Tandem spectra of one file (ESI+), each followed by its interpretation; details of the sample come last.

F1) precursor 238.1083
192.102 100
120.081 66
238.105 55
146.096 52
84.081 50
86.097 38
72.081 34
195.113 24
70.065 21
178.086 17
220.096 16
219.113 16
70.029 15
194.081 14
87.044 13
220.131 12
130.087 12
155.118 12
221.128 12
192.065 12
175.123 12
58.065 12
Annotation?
Tentative formulas, best first: C12H16NO4+, score 0.82. Top candidate: [M+H]+ of C12H15NO4. Under C12H16NO4+: main product ions: 220.096 C12H14NO3+, 194.081 C10H12NO3+, 192.102 C11H14NO2+, 192.065 C10H10NO3+, 178.086 C10H12NO2+, 146.096 C10H12N+, 130.087 C6H12NO2+, 120.081 C8H10N+, 87.044 C4H7O2+, 86.097 C5H12N+, 84.081 C5H10N+, 72.081 C4H10N+, 70.065 C4H8N+, 70.029 C3H4NO+, 58.065 C3H8N+. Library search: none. Observed at 0.6 min.

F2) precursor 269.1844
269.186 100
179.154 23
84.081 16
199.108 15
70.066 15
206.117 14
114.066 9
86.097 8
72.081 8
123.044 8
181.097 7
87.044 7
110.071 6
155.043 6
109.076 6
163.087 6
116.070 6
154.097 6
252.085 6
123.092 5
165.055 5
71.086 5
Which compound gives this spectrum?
Fragments with one fitting formula: 123.092 C7H11N2+, 116.070 C5H10NO2+, 109.076 C6H9N2+, 87.044 C4H7O2+, 86.097 C5H12N+, 84.081 C5H10N+, 72.081 C4H10N+, 71.086 C5H11+, 70.066 C4H8N+. Formula: undetermined. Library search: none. Observed at 0.6 min.

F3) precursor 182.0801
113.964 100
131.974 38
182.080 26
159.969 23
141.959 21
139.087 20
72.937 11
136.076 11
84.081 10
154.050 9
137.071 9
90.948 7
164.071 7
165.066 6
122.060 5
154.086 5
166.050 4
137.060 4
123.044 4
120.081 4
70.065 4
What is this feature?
Ion formula probably C9H12NO3+. This scan alone may not settle the call. Some main peaks are unassigned, so the spectrum may be mixed. Observed at 0.6 min.

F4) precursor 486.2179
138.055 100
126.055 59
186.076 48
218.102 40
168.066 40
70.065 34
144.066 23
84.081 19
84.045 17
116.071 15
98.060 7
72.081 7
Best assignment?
Ion formula probably C19H36NO13+. Observed at 0.5 min.
Peak formulas, by exact mass: 218.102: C9H16NO5+; 186.076: C8H12NO4+; 168.066: C8H10NO3+; 144.066: C6H10NO3+; 138.055: C7H8NO2+; 126.055: C6H8NO2+; 116.071: C5H10NO2+; 98.060: C5H8NO+; 84.081: C5H10N+; 84.045: C4H6NO+; 72.081: C4H10N+; 70.065: C4H8N+

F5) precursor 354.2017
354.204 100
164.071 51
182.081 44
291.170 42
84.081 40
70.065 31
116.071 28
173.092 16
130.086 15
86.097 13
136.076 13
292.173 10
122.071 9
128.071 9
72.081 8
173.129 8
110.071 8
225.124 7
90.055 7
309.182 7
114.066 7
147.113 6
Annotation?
Precursor loses CH3NO to 309.182. Fragments with one fitting formula: 136.076 C8H10NO+, 128.071 C6H10NO2+, 116.071 C5H10NO2+, 90.055 C3H8NO2+, 86.097 C5H12N+, 84.081 C5H10N+, 72.081 C4H10N+, 70.065 C4H8N+. Tentative formulas, best first: C17H28N3O5+, score 0.38. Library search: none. Observed at 0.6 min.

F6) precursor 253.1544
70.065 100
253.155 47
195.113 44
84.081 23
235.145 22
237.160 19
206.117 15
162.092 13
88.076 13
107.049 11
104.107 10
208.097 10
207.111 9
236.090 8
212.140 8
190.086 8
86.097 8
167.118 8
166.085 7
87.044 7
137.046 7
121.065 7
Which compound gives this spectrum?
Tentatively NCCCCNC(Cc1ccc(O)cc1)C(=O)O or a related isomer (C13H20N2O3, [M+H]+). Observed at 0.6 min.
Peak formulas, by exact mass: 253.155: C13H21N2O3+ precursor; 235.145: C13H19N2O2+ (loss of H2O); 208.097: C11H14NO3+ (loss of C2H7N); 206.117: C12H16NO2+ (loss of CH5NO); 195.113: C10H15N2O2+ (loss of C3H6O); 190.086: C11H12NO2+ (loss of C2H9NO); 167.118: C9H15N2O+ (loss of C4H6O2); 166.085: C9H12NO2+ (loss of C4H9NO); 162.092: C10H12NO+ (loss of C3H9NO2); 121.065: C8H9O+; 107.049: C7H7O+; 104.107: C5H14NO+; 88.076: C4H10NO+; 87.044: C4H7O2+; 86.097: C5H12N+; 84.081: C5H10N+; 70.065: C4H8N+
Chance of each structure for C13H20N2O3 [M+H]+: 0.46 NCCCCNC(Cc1ccc(O)cc1)C(=O)O; 0.54 none of these

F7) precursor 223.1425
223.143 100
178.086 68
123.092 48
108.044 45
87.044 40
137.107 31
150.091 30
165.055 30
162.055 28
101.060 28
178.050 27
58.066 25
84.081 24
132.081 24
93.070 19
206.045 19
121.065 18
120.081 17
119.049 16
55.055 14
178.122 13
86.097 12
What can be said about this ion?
Ion formula probably C12H19N2O2+. Observed at 0.6 min.
Peak formulas, by exact mass: 223.143: C12H19N2O2+ precursor; 178.122: C11H16NO+ (loss of CH3NO); 178.086: C10H12NO2+ (loss of C2H7N); 150.091: C9H12NO+ (loss of C3H7NO); 137.107: C8H13N2+ (loss of C4H6O2); 132.081: C9H10N+ (loss of C3H9NO2); 123.092: C7H11N2+; 121.065: C8H9O+; 120.081: C8H10N+; 119.049: C8H7O+; 108.044: C6H6NO+; 101.060: C5H9O2+; 93.070: C7H9+; 87.044: C4H7O2+; 86.097: C5H12N+; 84.081: C5H10N+; 58.066: C3H8N+; 55.055: C4H7+

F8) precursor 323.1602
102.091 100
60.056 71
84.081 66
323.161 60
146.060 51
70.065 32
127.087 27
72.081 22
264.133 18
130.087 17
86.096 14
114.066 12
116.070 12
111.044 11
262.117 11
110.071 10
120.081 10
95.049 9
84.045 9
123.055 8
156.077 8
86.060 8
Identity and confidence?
Fragments with one fitting formula: 130.087 C6H12NO2+, 120.081 C8H10N+, 116.070 C5H10NO2+, 86.096 C5H12N+, 86.060 C4H8NO+, 84.081 C5H10N+, 84.045 C4H6NO+, 72.081 C4H10N+, 70.065 C4H8N+. Tentative formulas, best first: C16H23N2O5+, score 0.44. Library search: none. Observed at 0.6 min.

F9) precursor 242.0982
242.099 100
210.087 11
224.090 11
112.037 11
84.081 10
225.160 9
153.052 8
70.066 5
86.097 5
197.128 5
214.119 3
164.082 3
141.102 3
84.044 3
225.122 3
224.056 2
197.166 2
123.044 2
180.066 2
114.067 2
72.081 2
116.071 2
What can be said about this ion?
Ion formula probably C9H17NNaO5+. This scan alone may not settle the call. Observed at 0.6 min.
Peak formulas, by exact mass: 242.099: C9H17NNaO5+ precursor; 224.090: C9H15NNaO4+ (loss of H2O); 153.052: C6H10NaO3+ (loss of C3H7NO2); 123.044: C7H7O2+; 116.071: C5H10NO2+; 112.037: C3H7NNaO2+; 86.097: C5H12N+; 84.081: C5H10N+; 84.044: C4H6NO+; 72.081: C4H10N+; 70.066: C4H8N+

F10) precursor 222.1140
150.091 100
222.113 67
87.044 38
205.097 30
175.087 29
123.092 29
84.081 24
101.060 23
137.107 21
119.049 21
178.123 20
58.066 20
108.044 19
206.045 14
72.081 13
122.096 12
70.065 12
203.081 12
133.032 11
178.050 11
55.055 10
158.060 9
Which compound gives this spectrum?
Ion C12H16NO3+, likely [M+H]+ of C12H15NO3; structure open. Observed at 0.5 min.
Peak formulas, by exact mass: 222.113: C12H16NO3+ precursor; 178.123: C11H16NO+ (loss of CO2); 178.050: C9H8NO3+ (loss of C3H8); 158.060: C10H8NO+ (loss of C2H8O2); 150.091: C9H12NO+ (loss of C3H4O2); 122.096: C8H12N+; 119.049: C8H7O+; 108.044: C6H6NO+; 101.060: C5H9O2+; 87.044: C4H7O2+; 84.081: C5H10N+; 72.081: C4H10N+; 70.065: C4H8N+; 58.066: C3H8N+; 55.055: C4H7+

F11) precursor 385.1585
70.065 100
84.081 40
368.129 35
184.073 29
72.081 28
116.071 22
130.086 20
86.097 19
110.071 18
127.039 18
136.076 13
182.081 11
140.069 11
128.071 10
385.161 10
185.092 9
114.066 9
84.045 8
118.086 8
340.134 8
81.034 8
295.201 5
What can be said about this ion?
Ion formula probably C15H26N2NaO8+. Another ion of the same compound would help confirm this. Observed at 0.6 min.
Peak formulas, by exact mass: 385.161: C15H26N2NaO8+ precursor; 185.092: C8H13N2O3+; 182.081: C9H12NO3+; 140.069: C5H11NNaO2+; 136.076: C8H10NO+; 130.086: C6H12NO2+; 128.071: C6H10NO2+; 127.039: C6H7O3+; 118.086: C5H12NO2+; 116.071: C5H10NO2+; 86.097: C5H12N+; 84.081: C5H10N+; 84.045: C4H6NO+; 81.034: C5H5O+; 72.081: C4H10N+; 70.065: C4H8N+

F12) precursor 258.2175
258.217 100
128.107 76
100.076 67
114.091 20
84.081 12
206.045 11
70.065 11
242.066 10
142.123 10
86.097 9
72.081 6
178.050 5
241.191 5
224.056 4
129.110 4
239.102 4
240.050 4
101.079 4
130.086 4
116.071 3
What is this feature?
Ion C13H28N3O2+, likely [M+H]+ of C13H27N3O2; structure open. Observed at 0.6 min.
Peak formulas, by exact mass: 258.217: C13H28N3O2+ precursor; 241.191: C13H25N2O2+ (loss of NH3); 142.123: C8H16NO+; 130.086: C6H12NO2+; 128.107: C7H14NO+; 116.071: C5H10NO2+; 114.091: C6H12NO+; 100.076: C5H10NO+; 86.097: C5H12N+; 84.081: C5H10N+; 72.081: C4H10N+; 70.065: C4H8N+
Chance of each structure for C13H27N3O2 [M+H]+: 0.12 CCCC(=O)NCCCCNCCCNC(C)=O (in silico); 0.07 CCCC(=O)NCCCNCCCCNC(C)=O (in silico); 0.81 none of these

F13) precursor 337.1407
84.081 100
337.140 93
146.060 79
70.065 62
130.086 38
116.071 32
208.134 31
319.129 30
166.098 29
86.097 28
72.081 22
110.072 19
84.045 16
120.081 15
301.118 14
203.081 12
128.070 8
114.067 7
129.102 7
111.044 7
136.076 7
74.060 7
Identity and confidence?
Ion formula probably C16H21N2O6+. This scan alone may not settle the call. Observed at 0.6 min.
Peak formulas, by exact mass: 337.140: C16H21N2O6+ precursor; 319.129: C16H19N2O5+ (loss of H2O); 301.118: C16H17N2O4+ (loss of 2 H2O); 208.134: C12H18NO2+; 203.081: C11H11N2O2+; 146.060: C9H8NO+; 136.076: C8H10NO+; 130.086: C6H12NO2+; 129.102: C6H13N2O+; 128.070: C6H10NO2+; 120.081: C8H10N+; 116.071: C5H10NO2+; 111.044: C6H7O2+; 86.097: C5H12N+; 84.081: C5H10N+; 84.045: C4H6NO+; 74.060: C3H8NO+; 72.081: C4H10N+; 70.065: C4H8N+

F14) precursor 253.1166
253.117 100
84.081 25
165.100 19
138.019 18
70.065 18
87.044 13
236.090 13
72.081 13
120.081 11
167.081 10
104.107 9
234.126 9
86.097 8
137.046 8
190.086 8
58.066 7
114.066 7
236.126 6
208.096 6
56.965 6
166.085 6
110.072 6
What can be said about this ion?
Tentatively N,N'-Diacetyl-lysine, CC(=O)NCCCCC(NC(C)=O)C(=O)O (C10H18N2O4, [M+Na]+). Observed at 0.5 min.
Peak formulas, by exact mass: 253.117: C10H18N2NaO4+ precursor; 236.090: C10H15NNaO4+ (loss of NH3); 167.081: C8H11N2O2+ (loss of C2H7NaO2); 166.085: C7H13NNaO2+ (loss of C3H5NO2); 165.100: C7H14N2NaO+ (loss of C3H4O3); 138.019: C6H4NO3+; 120.081: C8H10N+; 104.107: C5H14NO+; 87.044: C4H7O2+; 86.097: C5H12N+; 84.081: C5H10N+; 72.081: C4H10N+; 70.065: C4H8N+; 58.066: C3H8N+
Chance of each structure for C10H18N2O4 [M+Na]+: 0.60 N,N'-Diacetyl-lysine, CC(=O)NCCCCC(NC(C)=O)C(=O)O; 0.40 none of these

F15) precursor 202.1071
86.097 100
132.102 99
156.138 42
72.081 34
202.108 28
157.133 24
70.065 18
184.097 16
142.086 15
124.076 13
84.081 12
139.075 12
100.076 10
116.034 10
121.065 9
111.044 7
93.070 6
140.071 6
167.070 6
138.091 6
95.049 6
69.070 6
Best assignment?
Ion C9H16NO4+, likely [M+H]+ of C9H15NO4; structure open. Observed at 0.6 min.
Peak formulas, by exact mass: 202.108: C9H16NO4+ precursor; 184.097: C9H14NO3+ (loss of H2O); 167.070: C9H11O3+ (loss of H2O + NH3); 142.086: C7H12NO2+ (loss of C2H4O2); 140.071: C7H10NO2+ (loss of C2H6O2); 139.075: C8H11O2+ (loss of CH5NO2); 138.091: C8H12NO+ (loss of CH2O2 + H2O); 132.102: C6H14NO2+ (loss of C3H2O2); 124.076: C7H10NO+ (loss of C2H6O3); 121.065: C8H9O+ (loss of CH7NO3); 116.034: C4H6NO3+ (loss of C5H10O); 111.044: C6H7O2+ (loss of C3H9NO2); 100.076: C5H10NO+; 95.049: C6H7O+; 93.070: C7H9+; 86.097: C5H12N+; 84.081: C5H10N+; 72.081: C4H10N+; 70.065: C4H8N+; 69.070: C5H9+

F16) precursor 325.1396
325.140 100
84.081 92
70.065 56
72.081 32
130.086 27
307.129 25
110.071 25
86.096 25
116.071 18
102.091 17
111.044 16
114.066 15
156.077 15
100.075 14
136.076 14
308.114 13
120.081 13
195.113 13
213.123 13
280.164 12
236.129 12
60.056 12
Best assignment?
Ion C15H21N2O6+, likely [M+H]+ of C15H20N2O6; structure open. This scan alone may not settle the call. Observed at 0.5 min.
Peak formulas, by exact mass: 325.140: C15H21N2O6+ precursor; 308.114: C15H18NO6+ (loss of NH3); 307.129: C15H19N2O5+ (loss of H2O); 236.129: C13H18NO3+ (loss of C2H3NO3); 213.123: C10H17N2O3+; 195.113: C10H15N2O2+; 136.076: C8H10NO+; 130.086: C6H12NO2+; 120.081: C8H10N+; 116.071: C5H10NO2+; 111.044: C6H7O2+; 102.091: C5H12NO+; 100.075: C5H10NO+; 86.096: C5H12N+; 84.081: C5H10N+; 72.081: C4H10N+; 70.065: C4H8N+

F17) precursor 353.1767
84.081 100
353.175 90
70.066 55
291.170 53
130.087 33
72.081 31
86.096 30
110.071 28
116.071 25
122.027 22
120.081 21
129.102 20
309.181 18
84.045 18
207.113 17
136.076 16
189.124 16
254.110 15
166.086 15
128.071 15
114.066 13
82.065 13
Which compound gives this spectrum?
Fragments with one fitting formula: 130.087 C6H12NO2+, 120.081 C8H10N+, 116.071 C5H10NO2+, 86.096 C5H12N+, 84.081 C5H10N+, 84.045 C4H6NO+, 82.065 C5H8N+, 72.081 C4H10N+, 70.066 C4H8N+. Formula: undetermined. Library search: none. Observed at 0.6 min.

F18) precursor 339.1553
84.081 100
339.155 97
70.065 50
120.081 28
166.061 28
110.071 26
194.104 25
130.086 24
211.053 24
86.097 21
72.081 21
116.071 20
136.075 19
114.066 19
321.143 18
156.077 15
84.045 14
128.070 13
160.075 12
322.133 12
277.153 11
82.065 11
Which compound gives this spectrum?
Ion formula probably C16H23N2O6+. Another ion of the same compound would help confirm this. Observed at 0.5 min.
Peak formulas, by exact mass: 339.155: C16H23N2O6+ precursor; 321.143: C16H21N2O5+ (loss of H2O); 277.153: C15H21N2O3+ (loss of CH2O3); 194.104: C10H14N2O2+•; 160.075: C10H10NO+; 136.075: C8H10NO+; 130.086: C6H12NO2+; 128.070: C6H10NO2+; 120.081: C8H10N+; 116.071: C5H10NO2+; 86.097: C5H12N+; 84.081: C5H10N+; 84.045: C4H6NO+; 82.065: C5H8N+; 72.081: C4H10N+; 70.065: C4H8N+

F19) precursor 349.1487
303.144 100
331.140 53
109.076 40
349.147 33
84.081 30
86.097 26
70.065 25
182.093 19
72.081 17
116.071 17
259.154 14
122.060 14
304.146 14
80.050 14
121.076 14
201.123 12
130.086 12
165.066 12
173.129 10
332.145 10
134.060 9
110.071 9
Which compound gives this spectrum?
Ion formula probably C16H21N4O5+. Observed at 0.6 min.
Peak formulas, by exact mass: 349.147: C16H21N4O5+ precursor; 331.140: C16H19N4O4+ (loss of H2O); 303.144: C15H19N4O3+ (loss of CH2O2); 259.154: C14H19N4O+ (loss of C2H2O4); 201.123: C9H17N2O3+; 182.093: C8H12N3O2+; 173.129: C8H17N2O2+; 165.066: C8H9N2O2+; 134.060: C8H8NO+; 130.086: C6H12NO2+; 122.060: C7H8NO+; 121.076: C7H9N2+; 116.071: C5H10NO2+; 110.071: C5H8N3+; 109.076: C6H9N2+; 86.097: C5H12N+; 84.081: C5H10N+; 80.050: C5H6N+; 72.081: C4H10N+; 70.065: C4H8N+

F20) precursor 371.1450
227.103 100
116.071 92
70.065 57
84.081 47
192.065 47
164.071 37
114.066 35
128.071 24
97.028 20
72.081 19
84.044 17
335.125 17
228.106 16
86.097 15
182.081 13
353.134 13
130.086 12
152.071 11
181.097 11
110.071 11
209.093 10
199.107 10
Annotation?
Ion formula probably C16H23N2O8+. Observed at 0.6 min.
Peak formulas, by exact mass: 353.134: C16H21N2O7+ (loss of H2O); 335.125: C16H19N2O6+ (loss of 2 H2O); 227.103: C10H15N2O4+; 209.093: C10H13N2O3+; 199.107: C9H15N2O3+; 192.065: C10H10NO3+; 182.081: C9H12NO3+; 181.097: C9H13N2O2+; 164.071: C9H10NO2+; 152.071: C8H10NO2+; 130.086: C6H12NO2+; 128.071: C6H10NO2+; 116.071: C5H10NO2+; 97.028: C5H5O2+; 86.097: C5H12N+; 84.081: C5H10N+; 84.044: C4H6NO+; 72.081: C4H10N+; 70.065: C4H8N+

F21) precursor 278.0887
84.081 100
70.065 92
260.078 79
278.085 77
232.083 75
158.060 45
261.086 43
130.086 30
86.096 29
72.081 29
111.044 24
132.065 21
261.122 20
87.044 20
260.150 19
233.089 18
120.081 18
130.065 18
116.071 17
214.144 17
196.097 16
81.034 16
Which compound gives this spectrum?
Precursor loses H2O to 260.078, CH2O2 to 232.083. Fragments with one fitting formula: 132.065 C5H10NO3+, 130.065 C9H8N+, 120.081 C8H10N+, 116.071 C5H10NO2+, 87.044 C4H7O2+, 86.096 C5H12N+, 84.081 C5H10N+, 72.081 C4H10N+, 70.065 C4H8N+. Formula: undetermined. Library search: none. Observed at 0.5 min.

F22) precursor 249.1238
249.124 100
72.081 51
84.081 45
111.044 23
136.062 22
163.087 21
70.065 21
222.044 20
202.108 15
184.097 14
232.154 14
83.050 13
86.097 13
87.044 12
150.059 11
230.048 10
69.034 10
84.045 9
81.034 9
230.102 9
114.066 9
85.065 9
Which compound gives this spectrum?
Fragments with one fitting formula: 87.044 C4H7O2+, 86.097 C5H12N+, 84.081 C5H10N+, 84.045 C4H6NO+, 83.050 C5H7O+, 72.081 C4H10N+, 70.065 C4H8N+, 69.034 C4H5O+. Formula: undetermined. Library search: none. Observed at 0.6 min.

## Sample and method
Sample origin: Mus musculus
MS platform: Q Exactive
Study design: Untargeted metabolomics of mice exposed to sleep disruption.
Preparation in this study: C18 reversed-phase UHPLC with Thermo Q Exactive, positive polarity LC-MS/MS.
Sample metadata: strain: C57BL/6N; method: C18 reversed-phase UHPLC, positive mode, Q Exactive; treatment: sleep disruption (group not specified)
Title: ONR MouseStudy
Accession: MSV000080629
